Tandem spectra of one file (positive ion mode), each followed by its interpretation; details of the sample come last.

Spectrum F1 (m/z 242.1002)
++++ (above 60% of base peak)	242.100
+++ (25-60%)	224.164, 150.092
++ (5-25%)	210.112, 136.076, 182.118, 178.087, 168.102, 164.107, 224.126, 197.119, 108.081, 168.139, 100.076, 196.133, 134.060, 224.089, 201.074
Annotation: Precursor loses H2O to 224.089. Low-mass fragments fit 100.076 C5H10NO+. No formula scored well. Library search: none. It comes off at 0.7 min.

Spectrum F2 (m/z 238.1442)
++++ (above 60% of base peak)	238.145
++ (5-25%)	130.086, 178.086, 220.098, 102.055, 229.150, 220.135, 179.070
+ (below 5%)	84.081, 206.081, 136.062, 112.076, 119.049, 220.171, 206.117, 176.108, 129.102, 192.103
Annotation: Tentative composition C13H20NO3+. Confidence 0.80. It comes off at 0.7 min.
Assigned peaks: 238.145 C13H20NO3+ (precursor); 192.103 C11H14NO2+ loss of C2H6O; 179.070 C10H11O3+ loss of C3H9N; 178.086 C10H12NO2+ loss of C3H8O; 176.108 C11H14NO+ loss of C2H6O2; 130.086 C6H12NO2+; 119.049 C8H7O+; 112.076 C6H10NO+; 102.055 C4H8NO2+; 84.081 C5H10N+

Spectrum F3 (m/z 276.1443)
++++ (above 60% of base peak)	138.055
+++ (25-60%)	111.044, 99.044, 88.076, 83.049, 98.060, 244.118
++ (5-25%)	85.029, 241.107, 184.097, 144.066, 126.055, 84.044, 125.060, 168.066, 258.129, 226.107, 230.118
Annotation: C12H22NO6+; most likely C12H21NO6 as [M+H]+. No structure assigned. Confidence 0.85. It comes off at 1.3 min.
Assigned peaks: 244.118 C11H18NO5+ loss of CH4O; 241.107 C12H17O5+ loss of H2O + NH3; 226.107 C11H16NO4+ loss of CH6O2; 184.097 C9H14NO3+ loss of C3H8O3; 144.066 C6H10NO3+; 138.055 C7H8NO2+; 126.055 C6H8NO2+; 125.060 C7H9O2+; 111.044 C6H7O2+; 99.044 C5H7O2+; 98.060 C5H8NO+; 88.076 C4H10NO+; 85.029 C4H5O2+; 84.044 C4H6NO+; 83.049 C5H7O+

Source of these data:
Source given for the study: Ocean Environmental Samples
Mass spectrometer: Q Exactive
Study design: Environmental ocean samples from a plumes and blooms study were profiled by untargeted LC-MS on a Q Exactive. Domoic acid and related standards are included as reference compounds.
Method: Q Exactive LC-MS
Dataset: 220420 PlumesBlooms EnvMetabOrbi
Keywords: Ocean
